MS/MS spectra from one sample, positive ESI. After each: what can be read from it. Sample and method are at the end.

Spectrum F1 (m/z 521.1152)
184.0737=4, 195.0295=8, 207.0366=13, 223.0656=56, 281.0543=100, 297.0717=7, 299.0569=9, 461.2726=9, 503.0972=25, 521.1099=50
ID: Reads as siloxane background ion. RT 4.7 min.

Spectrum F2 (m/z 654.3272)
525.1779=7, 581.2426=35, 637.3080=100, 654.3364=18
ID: Tentatively CC(C)(C)c1ccc(OP2(=O)OCC3(CO2)COP(=O)(Oc2ccc(C(C)(C)C)cc2C(C)(C)C)OC3)c(C(C)(C)C)c1 (C33H50O8P2, [M+NH4]+). RT 4.5 min.
Assigned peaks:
- 654.3364 = C33H54NO8P2+ (precursor)
- 637.3080 = C33H51O8P2+
- 581.2426 = C29H43O8P2+
- 525.1779 = C25H35O8P2+
Possible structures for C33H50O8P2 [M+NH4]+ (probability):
- CC(C)(C)c1ccc(OP2(=O)OCC3(CO2)COP(=O)(Oc2ccc(C(C)(C)C)cc2C(C)(C)C)OC3)c(C(C)(C)C)c1 0.63
- not listed 0.37

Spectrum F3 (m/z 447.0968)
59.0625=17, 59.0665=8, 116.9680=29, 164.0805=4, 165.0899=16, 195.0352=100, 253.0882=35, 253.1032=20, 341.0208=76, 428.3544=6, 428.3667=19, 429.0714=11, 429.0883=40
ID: Reads as siloxane background ion. This scan alone may not settle the call. RT 3.7 min.

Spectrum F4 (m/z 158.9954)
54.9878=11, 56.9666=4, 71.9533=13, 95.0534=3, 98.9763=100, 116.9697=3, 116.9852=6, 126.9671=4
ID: Reads as inorganic or metal-containing ion. RT 4.5 min.

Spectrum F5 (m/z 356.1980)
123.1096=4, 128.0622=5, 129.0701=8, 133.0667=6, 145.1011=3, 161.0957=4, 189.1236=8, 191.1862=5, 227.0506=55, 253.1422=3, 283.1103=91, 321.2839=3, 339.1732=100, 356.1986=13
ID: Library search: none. Candidate ion formulas, none certain: C17H30N3O3S+, score 0.69. The first would be C17H29N3O3S as [M+H]+. If C17H30N3O3S+: peaks explained: 339.1732 C17H27N2O3S+, 283.1103 C13H19N2O3S+, 227.0506 C9H11N2O3S+, 189.1236 C8H17N2O3+, 129.0701 C10H9+. Precursor loses NH3 to 339.1732. RT 1.2 min.

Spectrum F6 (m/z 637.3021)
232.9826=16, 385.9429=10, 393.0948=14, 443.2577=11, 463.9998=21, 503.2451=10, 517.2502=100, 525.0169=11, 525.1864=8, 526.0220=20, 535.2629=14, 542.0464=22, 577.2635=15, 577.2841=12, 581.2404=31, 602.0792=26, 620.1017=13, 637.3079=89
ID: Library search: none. No confident formula. Precursor loses C4H8 to 581.2404, C2H4O2 to 577.2841. RT 3.3 min.

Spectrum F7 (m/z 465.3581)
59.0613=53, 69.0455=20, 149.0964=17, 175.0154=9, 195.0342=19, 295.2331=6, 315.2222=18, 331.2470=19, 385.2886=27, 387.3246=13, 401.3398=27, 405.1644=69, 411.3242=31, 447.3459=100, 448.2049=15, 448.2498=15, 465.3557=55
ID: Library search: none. No confident formula. Low-mass fragments fit 69.0455 C3H5N2+, 59.0613 C2H7N2+. RT 1.0 min.

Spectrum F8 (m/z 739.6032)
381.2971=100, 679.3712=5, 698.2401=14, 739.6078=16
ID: Probably MG 18:0, C21H42O4, as [2M+Na]+. Another ion of the same compound would help confirm this. RT 3.8 min.
Assigned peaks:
- 739.6078 = C42H84NaO8+ (precursor)
- 381.2971 = C21H42NaO4+

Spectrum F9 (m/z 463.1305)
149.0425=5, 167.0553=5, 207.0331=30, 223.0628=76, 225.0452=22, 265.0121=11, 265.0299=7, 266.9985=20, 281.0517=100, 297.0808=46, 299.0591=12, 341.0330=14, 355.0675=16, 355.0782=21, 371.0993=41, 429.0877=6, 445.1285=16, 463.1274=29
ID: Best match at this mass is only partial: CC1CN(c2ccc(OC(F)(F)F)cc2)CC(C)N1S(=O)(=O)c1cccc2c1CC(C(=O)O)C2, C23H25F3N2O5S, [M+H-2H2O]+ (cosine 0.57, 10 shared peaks). No confident formula. RT 2.1 min.

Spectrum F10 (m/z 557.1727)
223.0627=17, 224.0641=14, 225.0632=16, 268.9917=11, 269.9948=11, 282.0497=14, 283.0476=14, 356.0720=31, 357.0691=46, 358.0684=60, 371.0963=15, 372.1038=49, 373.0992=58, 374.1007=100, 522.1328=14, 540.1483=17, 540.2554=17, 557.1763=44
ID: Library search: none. Candidate ion formulas, none certain: C31H29N2O6S+, score 0.10. Precursor loses NH3 to 540.1483. RT 3.1 min.

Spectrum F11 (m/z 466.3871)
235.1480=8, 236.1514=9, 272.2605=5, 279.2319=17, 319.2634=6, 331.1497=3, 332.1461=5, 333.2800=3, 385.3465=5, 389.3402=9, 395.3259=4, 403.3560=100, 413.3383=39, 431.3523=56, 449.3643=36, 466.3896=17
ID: Tentatively the lipid FA 28:4;O2 (C28H48O4, [M+NH4]+). RT 2.0 min.
Assigned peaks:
- 466.3896 = C28H52NO4+ (precursor)
- 449.3643 = C28H49O4+
- 431.3523 = C28H47O3+
- 403.3560 = C27H47O2+
- 389.3402 = C26H45O2+
- 385.3465 = C27H45O+
- 319.2634 = C21H35O2+
- 279.2319 = C18H31O2+
- 272.2605 = C16H34NO2+
- 235.1480 = C18H19+

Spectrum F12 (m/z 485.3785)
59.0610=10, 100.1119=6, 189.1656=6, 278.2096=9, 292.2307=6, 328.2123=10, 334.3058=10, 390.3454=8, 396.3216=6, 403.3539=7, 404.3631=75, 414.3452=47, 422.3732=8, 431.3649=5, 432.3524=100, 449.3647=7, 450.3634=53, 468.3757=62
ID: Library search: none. No confident formula. Low-mass fragments fit 100.1119 C6H14N+, 59.0610 C2H7N2+. RT 1.0 min.

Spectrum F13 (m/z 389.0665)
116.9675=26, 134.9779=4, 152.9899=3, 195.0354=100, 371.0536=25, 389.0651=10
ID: Possibly a dimer of the ion at 195.0354. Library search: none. Candidate ion formulas, none certain: C13H18N4O6PS+, score 0.18. RT 4.5 min.

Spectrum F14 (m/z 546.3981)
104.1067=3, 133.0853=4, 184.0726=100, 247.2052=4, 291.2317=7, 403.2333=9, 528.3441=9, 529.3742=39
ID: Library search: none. No confident formula. Precursor loses NH3 to 529.3742. RT 1.5 min.

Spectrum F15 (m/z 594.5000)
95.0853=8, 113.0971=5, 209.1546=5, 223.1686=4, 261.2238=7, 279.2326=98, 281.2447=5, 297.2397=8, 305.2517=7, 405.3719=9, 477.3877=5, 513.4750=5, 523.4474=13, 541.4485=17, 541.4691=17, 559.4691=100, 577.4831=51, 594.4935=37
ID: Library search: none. No confident formula. Precursor loses H2O + NH3 to 559.4691. Low-mass fragments fit 95.0853 C7H11+. RT 3.8 min.

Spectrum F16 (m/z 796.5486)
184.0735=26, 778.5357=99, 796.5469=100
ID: Likely formula C44H78NO9P ([M+H]+, ion C44H79NO9P+). RT 4.3 min.
Assigned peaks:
- 796.5469 = C44H79NO9P+ (precursor)
- 778.5357 = C44H77NO8P+
- 184.0735 = C5H15NO4P+

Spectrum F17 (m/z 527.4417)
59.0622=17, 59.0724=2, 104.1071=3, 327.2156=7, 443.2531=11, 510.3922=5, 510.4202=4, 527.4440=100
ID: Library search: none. No confident formula. Precursor loses NH3 to 510.4202. Low-mass fragments fit 104.1071 C5H14NO+. Often a marker: 104.1071 (choline); isomers are possible. RT 1.6 min.

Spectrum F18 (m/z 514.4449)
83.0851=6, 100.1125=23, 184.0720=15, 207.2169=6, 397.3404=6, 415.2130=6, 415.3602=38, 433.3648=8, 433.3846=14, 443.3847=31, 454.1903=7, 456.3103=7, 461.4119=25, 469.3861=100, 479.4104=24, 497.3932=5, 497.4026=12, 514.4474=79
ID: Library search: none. No confident formula. Precursor loses H2O + NH3 to 479.4104. Low-mass fragments fit 100.1125 C6H14N+, 83.0851 C6H11+. RT 1.5 min.

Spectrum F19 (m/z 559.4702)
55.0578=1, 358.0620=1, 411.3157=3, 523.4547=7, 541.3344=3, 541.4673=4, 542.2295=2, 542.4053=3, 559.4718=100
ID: Ion formula probably C36H63O4+. RT 3.3 min.

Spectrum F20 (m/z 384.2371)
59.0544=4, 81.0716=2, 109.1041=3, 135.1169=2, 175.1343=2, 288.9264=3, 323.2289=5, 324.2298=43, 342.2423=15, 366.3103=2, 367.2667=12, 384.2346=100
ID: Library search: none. Candidate ion formulas, none certain: C20H34NO6+, score 0.20. RT 3.3 min.

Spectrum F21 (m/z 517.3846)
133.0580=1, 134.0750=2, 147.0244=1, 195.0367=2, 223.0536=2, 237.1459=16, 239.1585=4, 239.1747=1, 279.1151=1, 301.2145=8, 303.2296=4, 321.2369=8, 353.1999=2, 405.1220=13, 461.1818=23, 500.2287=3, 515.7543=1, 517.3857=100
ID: Ion formula probably C30H54NaO5+. RT 2.4 min.

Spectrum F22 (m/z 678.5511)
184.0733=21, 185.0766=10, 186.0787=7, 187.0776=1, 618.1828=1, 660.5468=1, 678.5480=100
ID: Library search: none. Candidate ion formulas, none certain: C36H77N3O6P+, score 0.15. RT 5.2 min.

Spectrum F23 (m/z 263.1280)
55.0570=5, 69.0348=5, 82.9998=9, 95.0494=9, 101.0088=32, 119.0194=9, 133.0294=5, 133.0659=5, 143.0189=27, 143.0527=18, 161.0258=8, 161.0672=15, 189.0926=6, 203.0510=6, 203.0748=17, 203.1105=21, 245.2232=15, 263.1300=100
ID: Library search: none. No confident formula. RT 1.1 min.

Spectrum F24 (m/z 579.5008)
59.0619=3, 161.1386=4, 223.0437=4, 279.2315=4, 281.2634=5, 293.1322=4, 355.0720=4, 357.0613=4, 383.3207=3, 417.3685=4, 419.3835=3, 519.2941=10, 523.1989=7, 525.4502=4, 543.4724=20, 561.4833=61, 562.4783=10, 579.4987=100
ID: Ion formula probably C36H67O5+. This scan alone may not settle the call. RT 3.9 min.

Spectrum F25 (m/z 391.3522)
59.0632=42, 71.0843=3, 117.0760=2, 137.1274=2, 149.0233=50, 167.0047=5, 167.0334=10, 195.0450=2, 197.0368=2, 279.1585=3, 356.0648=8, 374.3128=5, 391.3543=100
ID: The ion is C21H47N2O4+. Another ion of the same compound would help confirm this. RT 2.3 min.

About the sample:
Run type: pooled QC
Method: positive mode
Title: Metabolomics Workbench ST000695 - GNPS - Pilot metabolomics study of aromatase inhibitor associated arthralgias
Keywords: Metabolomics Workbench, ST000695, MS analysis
